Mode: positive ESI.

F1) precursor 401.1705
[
70.0658 : 80 [C4H8N+]
81.0705 : 89 [C6H9+]
83.0499 : 125 [C5H7O+]
86.0971 : 67 [C5H12N+]
91.0550 : 73 [C7H7+]
95.0860 : 58 [C7H11+]
98.0605 : 112 [C5H8NO+]
105.0704 : 51 [C8H9+]
109.0652 : 59 [C7H9O+]
123.0426 : 69
127.0756 : 128 [C7H11O2+]
139.0388 : 229 [C7H7O3+]
140.0708 : 154 [C7H10NO2+]
143.0340 : 47 [C6H7O4+]
143.0728 : 63
167.0705 : 62 [C9H11O3+]
170.0602 : 689 [C11H8NO+]
174.0924 : 56 [C11H12NO+]
182.0813 : 999 [C9H12NO3+]
184.0759 : 101 [C12H10NO+]
202.0870 : 128 [C12H12NO2+]
212.1079 : 60 [C14H14NO+]
229.0615 : 80 [C12H9N2O3+]
230.0641 : 88
245.1171 : 61 [C15H17O3+]
257.0546 : 46
258.0590 : 81
259.1434 : 97
273.1114 : 54
323.1386 : 83
333.1238 : 64 [C20H17N2O3+]
341.1753 : 75
351.1347 : 180 [C20H19N2O4+]
368.0748 : 75
383.1002 : 960
383.1593 : 303
]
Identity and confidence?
Tentative composition C21H25N2O6+. This ion alone may not settle the call. Retention 673 s.

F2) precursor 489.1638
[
182.0579 : 90 [C10H9NNaO+]
182.0810 : 34
204.0640 : 44 [C9H11NNaO3+]
214.0475 : 44 [C10H9NNaO3+]
229.0707 : 101 [C10H13O6+]
364.1426 : 69
387.1316 : 41 [C21H20N2NaO4+]
388.1395 : 999 [C20H22NO7+]
489.1620 : 748 [C25H26N2NaO7+ precursor]
]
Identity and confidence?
Ion C25H26N2NaO7+, likely [M+Na]+ of C25H26N2O7; structure open. Retention 649 s.

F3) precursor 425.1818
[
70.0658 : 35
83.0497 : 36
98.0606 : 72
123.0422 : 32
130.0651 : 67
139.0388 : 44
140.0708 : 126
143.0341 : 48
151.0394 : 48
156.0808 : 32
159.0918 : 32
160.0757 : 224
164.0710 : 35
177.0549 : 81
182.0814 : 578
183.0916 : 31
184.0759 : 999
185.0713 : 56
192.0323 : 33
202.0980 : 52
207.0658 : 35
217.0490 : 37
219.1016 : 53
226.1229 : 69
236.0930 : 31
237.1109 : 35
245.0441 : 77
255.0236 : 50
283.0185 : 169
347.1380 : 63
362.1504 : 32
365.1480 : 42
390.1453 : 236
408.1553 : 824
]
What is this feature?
Ranked ion formulas (unconfirmed): C22H25N4O5+ (score 0.84, explains 88%); C18H31N2NaO6P+ (score 0.11, explains 92%). The first would be C22H24N4O5 as [M+H]+. Under C22H25N4O5+: main product ions: 408.1553 C22H22N3O5+, 390.1453 C22H20N3O4+, 226.1229 C15H16NO+, 219.1016 C13H15O3+, 202.0980 C11H12N3O+, 185.0713 C11H9N2O+, 184.0759 C12H10NO+, 182.0814 C9H12NO3+, 177.0549 C10H9O3+, 160.0757 C10H10NO+, 151.0394 C8H7O3+, 143.0341 C6H7O4+, 140.0708 C7H10NO2+, 139.0388 C7H7O3+, 130.0651 C9H8N+, 98.0606 C5H8NO+. Precursor loses NH3 to 408.1553, H2O + NH3 to 390.1453. Retention 660 s.

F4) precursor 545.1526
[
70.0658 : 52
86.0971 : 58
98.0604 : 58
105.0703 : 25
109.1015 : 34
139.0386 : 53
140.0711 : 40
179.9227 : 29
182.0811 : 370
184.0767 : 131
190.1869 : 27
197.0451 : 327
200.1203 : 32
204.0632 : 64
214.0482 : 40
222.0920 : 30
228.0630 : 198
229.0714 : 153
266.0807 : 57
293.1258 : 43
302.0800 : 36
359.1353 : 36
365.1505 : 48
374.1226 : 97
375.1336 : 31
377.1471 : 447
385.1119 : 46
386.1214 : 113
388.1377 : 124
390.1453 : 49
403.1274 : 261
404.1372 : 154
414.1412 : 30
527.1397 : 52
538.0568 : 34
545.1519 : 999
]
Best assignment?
By mass alone: 140.0711 C7H10NO2+, 109.1015 C8H13+, 105.0703 C8H9+, 98.0604 C5H8NO+, 86.0971 C5H12N+, 70.0658 C4H8N+. Retention 670 s.

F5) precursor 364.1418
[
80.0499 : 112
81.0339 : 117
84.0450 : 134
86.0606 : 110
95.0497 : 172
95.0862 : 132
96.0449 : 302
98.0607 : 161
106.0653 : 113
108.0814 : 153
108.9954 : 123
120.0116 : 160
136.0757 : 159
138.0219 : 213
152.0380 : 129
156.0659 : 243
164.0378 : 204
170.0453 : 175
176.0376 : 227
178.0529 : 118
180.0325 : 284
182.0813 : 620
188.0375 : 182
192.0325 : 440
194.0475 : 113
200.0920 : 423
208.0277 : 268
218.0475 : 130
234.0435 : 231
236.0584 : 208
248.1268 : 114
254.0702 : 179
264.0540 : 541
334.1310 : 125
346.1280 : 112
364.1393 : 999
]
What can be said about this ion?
Ranked ion formulas (unconfirmed): C15H26NO7S+ (score 0.87, explains 96%). The first would be C15H25NO7S as [M+H]+. Under C15H26NO7S+: fragments: 264.0540 C9H14NO6S+, 254.0702 C8H16NO6S+, 234.0435 C8H12NO5S+, 208.0277 C6H10NO5S+, 200.0920 C9H14NO4+, 192.0325 C6H10NO4S+, 188.0375 C7H10NO3S+, 182.0813 C9H12NO3+, 180.0325 C5H10NO4S+, 178.0529 C6H12NO3S+, 176.0376 C6H10NO3S+, 170.0453 C7H8NO4+, 164.0378 C5H10NO3S+, 156.0659 C7H10NO3+, 152.0380 C4H10NO3S+, 138.0219 C3H8NO3S+, 136.0757 C8H10NO+, 120.0116 C3H6NO2S+, 108.9954 C2H5O3S+, 108.0814 C7H10N+, 106.0653 C7H8N+, 98.0607 C5H8NO+, 96.0449 C5H6NO+, 95.0862 C7H11+, 95.0497 C6H7O+, 86.0606 C4H8NO+, 84.0450 C4H6NO+, 81.0339 C5H5O+, 80.0499 C5H6N+. Retention 636 s.

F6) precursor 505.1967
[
122.0603 : 147 [C7H8NO+]
159.0681 : 96
160.0758 : 97 [C10H10NO+]
182.0814 : 129 [C9H12NO3+]
184.0756 : 46 [C12H10NO+]
206.0812 : 45 [C11H12NO3+]
226.1240 : 36
234.0916 : 48 [C16H12NO+]
236.1067 : 63
262.0870 : 59 [C17H12NO2+]
264.1019 : 206 [C17H14NO2+]
280.0964 : 84
282.1120 : 55
305.1280 : 62
364.1428 : 50
375.1722 : 32
427.1656 : 56 [C26H23N2O4+]
441.1813 : 266 [C27H25N2O4+]
445.1761 : 68 [C26H25N2O5+]
451.1651 : 64 [C28H23N2O4+]
469.1762 : 307 [C28H25N2O5+]
470.1591 : 49
487.1868 : 999 [C28H27N2O6+]
505.1991 : 684 [C28H29N2O7+ precursor]
]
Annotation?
Ion C28H29N2O7+, likely [M+H]+ of C28H28N2O7; structure open. Retention 653 s.

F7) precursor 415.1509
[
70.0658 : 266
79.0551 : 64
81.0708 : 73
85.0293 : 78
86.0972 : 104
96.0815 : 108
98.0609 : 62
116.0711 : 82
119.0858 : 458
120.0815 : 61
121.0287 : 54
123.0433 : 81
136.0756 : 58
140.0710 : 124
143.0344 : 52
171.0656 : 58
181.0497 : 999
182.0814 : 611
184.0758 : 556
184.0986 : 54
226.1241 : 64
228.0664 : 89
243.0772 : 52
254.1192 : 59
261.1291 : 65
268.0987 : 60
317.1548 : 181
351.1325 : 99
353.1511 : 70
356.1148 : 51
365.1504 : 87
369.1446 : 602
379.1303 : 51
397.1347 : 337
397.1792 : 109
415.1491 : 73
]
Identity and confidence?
Ranked ion formulas (unconfirmed): C21H23N2O7+ (score 0.66, explains 76%). The first would be C21H22N2O7 as [M+H]+. Under C21H23N2O7+: peaks explained: 379.1303 C21H19N2O5+, 369.1446 C20H21N2O5+, 356.1148 C19H18NO6+, 353.1511 C20H21N2O4+, 268.0987 C16H14NO3+, 261.1291 C19H17O+, 254.1192 C16H16NO2+, 243.0772 C13H11N2O3+, 228.0664 C13H10NO3+, 226.1241 C15H16NO+, 184.0758 C12H10NO+, 182.0814 C9H12NO3+, 181.0497 C9H9O4+, 171.0656 C8H11O4+, 143.0344 C6H7O4+, 140.0710 C7H10NO2+, 136.0756 C8H10NO+, 121.0287 C7H5O2+, 120.0815 C8H10N+, 119.0858 C9H11+, 116.0711 C5H10NO2+, 98.0609 C5H8NO+, 96.0815 C6H10N+, 86.0972 C5H12N+, 85.0293 C4H5O2+, 81.0708 C6H9+, 79.0551 C6H7+, 70.0658 C4H8N+. Retention 643 s.

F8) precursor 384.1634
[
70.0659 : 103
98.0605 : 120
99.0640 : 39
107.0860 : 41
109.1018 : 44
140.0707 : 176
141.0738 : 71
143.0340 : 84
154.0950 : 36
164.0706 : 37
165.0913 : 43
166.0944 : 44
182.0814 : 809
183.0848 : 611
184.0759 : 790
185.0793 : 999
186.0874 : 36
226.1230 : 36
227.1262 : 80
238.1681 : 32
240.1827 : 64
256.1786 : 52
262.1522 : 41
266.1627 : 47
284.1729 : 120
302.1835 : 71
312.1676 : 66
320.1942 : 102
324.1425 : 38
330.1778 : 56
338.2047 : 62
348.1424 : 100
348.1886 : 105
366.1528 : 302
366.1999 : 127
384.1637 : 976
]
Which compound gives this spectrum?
Ranked ion formulas (unconfirmed): C16H27NNaO8+ (score 0.75, explains 61%). The first would be C16H27NO8 as [M+Na]+. Under C16H27NNaO8+: fragments: 366.1528 C16H25NNaO7+, 227.1262 C10H20NaO4+, 185.0793 C7H14NaO4+, 184.0759 C12H10NO+, 182.0814 C9H12NO3+, 165.0913 C10H13O2+, 143.0340 C6H7O4+, 140.0707 C7H10NO2+, 109.1018 C8H13+, 107.0860 C8H11+, 98.0605 C5H8NO+, 70.0659 C4H8N+. Precursor loses H2O to 366.1528, 2 H2O to 348.1424. Retention 646 s.

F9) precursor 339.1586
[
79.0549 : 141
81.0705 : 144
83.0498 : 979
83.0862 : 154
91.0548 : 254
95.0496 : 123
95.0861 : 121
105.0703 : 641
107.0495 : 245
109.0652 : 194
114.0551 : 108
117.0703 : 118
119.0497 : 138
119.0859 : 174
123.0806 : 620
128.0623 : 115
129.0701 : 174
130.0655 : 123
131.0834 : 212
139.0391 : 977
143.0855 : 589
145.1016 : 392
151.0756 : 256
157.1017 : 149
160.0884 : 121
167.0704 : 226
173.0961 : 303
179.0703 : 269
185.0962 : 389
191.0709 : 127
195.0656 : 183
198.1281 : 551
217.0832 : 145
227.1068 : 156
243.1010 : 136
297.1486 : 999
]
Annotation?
Precursor loses C2H2O to 297.1486. By mass alone: 157.1017 C12H13+, 145.1016 C11H13+, 143.0855 C11H11+, 139.0391 C7H7O3+, 130.0655 C9H8N+, 129.0701 C10H9+, 123.0806 C8H11O+, 119.0859 C9H11+, 117.0703 C9H9+, 114.0551 C5H8NO2+, 109.0652 C7H9O+, 107.0495 C7H7O+, 105.0703 C8H9+, 95.0861 C7H11+, 95.0496 C6H7O+, 91.0548 C7H7+, 83.0862 C6H11+, 83.0498 C5H7O+, 81.0705 C6H9+, 79.0549 C6H7+. Retention 661 s.

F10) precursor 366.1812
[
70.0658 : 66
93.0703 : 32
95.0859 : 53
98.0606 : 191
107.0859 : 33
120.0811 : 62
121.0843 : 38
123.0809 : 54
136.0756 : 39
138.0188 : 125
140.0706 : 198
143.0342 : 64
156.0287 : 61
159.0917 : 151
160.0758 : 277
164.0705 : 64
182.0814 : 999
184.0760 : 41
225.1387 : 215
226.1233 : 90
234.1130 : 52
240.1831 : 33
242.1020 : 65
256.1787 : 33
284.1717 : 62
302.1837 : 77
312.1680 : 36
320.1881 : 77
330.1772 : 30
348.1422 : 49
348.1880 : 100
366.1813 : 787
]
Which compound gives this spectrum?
Ranked ion formulas (unconfirmed): C21H24N3O3+ (score 0.80, explains 77%). The first would be C21H23N3O3 as [M+H]+. Under C21H24N3O3+: fragment formulas: 234.1130 C13H16NO3+, 226.1233 C15H16NO+, 225.1387 C15H17N2+, 184.0760 C12H10NO+, 182.0814 C9H12NO3+, 164.0705 C9H10NO2+, 160.0758 C10H10NO+, 159.0917 C10H11N2+, 140.0706 C7H10NO2+, 138.0188 C6H4NO3+, 123.0809 C8H11O+, 120.0811 C8H10N+, 98.0606 C5H8NO+, 95.0859 C7H11+, 70.0658 C4H8N+. Retention 641 s.

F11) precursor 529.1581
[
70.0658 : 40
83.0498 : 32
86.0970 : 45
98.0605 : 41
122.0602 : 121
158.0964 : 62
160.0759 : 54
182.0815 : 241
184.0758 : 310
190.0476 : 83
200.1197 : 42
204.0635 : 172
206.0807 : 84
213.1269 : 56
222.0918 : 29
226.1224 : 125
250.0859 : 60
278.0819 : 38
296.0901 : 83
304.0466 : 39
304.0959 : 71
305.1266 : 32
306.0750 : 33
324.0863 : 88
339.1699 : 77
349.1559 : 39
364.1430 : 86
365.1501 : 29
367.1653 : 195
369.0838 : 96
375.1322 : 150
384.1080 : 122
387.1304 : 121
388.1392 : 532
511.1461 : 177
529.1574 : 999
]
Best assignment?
Precursor loses C2H8NO4P to 388.1392. By mass alone: 158.0964 C11H12N+, 122.0602 C7H8NO+, 98.0605 C5H8NO+, 86.0970 C5H12N+, 83.0498 C5H7O+, 70.0658 C4H8N+. Retention 647 s.

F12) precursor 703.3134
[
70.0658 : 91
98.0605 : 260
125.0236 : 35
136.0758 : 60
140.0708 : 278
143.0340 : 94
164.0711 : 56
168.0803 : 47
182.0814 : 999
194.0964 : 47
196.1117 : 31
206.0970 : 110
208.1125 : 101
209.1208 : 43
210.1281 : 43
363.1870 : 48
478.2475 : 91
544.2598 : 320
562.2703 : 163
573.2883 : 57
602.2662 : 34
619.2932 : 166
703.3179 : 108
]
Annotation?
Ranked ion formulas (unconfirmed): C38H44FN4O8+ (score 0.84, explains 100%). The first would be C38H43FN4O8 as [M+H]+. Under C38H44FN4O8+: main product ions: 544.2598 C35H34N3O3+, 210.1281 C15H16N+, 209.1208 C10H14FN4+, 208.1125 C15H14N+, 206.0970 C15H12N+, 194.0964 C14H12N+, 182.0814 C9H12NO3+, 168.0803 C12H10N+, 164.0711 C9H10NO2+, 143.0340 C6H7O4+, 140.0708 C7H10NO2+, 136.0758 C8H10NO+, 98.0605 C5H8NO+, 70.0658 C4H8N+. Retention 664 s.

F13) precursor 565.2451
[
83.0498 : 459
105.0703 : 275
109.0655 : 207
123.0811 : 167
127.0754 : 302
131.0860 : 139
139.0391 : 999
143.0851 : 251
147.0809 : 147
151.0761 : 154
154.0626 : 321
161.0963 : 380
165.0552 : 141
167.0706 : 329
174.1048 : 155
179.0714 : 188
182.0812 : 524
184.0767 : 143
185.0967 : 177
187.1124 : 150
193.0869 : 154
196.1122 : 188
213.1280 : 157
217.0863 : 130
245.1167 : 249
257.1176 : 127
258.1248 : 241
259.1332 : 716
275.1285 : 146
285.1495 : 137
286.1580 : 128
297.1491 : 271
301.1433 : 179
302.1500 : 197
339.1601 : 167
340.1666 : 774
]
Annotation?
By mass alone: 151.0761 C9H11O2+, 139.0391 C7H7O3+, 131.0860 C10H11+, 127.0754 C7H11O2+, 123.0811 C8H11O+, 109.0655 C7H9O+, 105.0703 C8H9+, 83.0498 C5H7O+. Retention 644 s.

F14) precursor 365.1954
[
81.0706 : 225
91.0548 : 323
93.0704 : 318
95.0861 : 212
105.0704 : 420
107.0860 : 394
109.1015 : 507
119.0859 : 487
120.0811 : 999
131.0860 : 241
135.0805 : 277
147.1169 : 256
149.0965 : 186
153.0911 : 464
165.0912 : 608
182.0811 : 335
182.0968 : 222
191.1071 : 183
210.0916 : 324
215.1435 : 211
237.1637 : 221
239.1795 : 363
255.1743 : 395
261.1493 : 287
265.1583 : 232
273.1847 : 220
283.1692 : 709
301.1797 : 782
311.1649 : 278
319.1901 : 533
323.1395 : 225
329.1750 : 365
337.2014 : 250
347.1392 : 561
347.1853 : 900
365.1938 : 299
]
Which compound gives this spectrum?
Precursor loses H2O to 347.1853, 2 H2O to 329.1750, CH2O2 to 319.1901, CH2O2 + H2O to 301.1797. By mass alone: 149.0965 C10H13O+, 147.1169 C11H15+, 135.0805 C9H11O+, 131.0860 C10H11+, 120.0811 C8H10N+, 119.0859 C9H11+, 109.1015 C8H13+, 107.0860 C8H11+, 105.0704 C8H9+, 95.0861 C7H11+, 93.0704 C7H9+, 91.0548 C7H7+, 81.0706 C6H9+. Retention 642 s.

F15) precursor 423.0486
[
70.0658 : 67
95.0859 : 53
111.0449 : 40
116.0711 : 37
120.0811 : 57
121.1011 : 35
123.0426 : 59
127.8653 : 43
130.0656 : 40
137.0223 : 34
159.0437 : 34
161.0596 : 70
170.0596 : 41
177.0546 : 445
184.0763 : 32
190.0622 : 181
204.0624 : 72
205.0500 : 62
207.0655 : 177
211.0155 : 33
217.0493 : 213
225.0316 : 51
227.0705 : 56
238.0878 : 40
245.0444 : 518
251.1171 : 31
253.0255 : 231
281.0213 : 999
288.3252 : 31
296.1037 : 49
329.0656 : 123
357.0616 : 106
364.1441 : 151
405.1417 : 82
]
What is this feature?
By mass alone: 120.0811 C8H10N+, 95.0859 C7H11+, 70.0658 C4H8N+. Retention 666 s.

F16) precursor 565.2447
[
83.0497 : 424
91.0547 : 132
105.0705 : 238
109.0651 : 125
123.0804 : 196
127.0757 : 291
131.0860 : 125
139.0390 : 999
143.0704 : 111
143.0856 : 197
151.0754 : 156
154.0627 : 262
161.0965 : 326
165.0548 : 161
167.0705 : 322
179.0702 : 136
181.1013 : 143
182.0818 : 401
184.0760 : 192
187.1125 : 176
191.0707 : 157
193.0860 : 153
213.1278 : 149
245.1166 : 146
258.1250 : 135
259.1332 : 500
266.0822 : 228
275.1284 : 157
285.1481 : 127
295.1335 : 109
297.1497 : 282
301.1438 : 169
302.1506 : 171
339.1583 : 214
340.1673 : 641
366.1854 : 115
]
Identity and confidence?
Ranked ion formulas (unconfirmed): C33H33N4O5+ (score 0.09, explains 100%). By mass alone: 143.0856 C11H11+, 143.0704 C7H11O3+, 131.0860 C10H11+, 127.0757 C7H11O2+, 123.0804 C8H11O+, 109.0651 C7H9O+, 105.0705 C8H9+, 91.0547 C7H7+, 83.0497 C5H7O+. Retention 679 s.

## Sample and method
MS platform: Q Exactive
Study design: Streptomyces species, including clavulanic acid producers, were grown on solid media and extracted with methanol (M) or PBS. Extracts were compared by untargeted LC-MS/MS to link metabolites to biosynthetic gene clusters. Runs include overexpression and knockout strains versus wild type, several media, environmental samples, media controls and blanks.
Run type: blank
Study: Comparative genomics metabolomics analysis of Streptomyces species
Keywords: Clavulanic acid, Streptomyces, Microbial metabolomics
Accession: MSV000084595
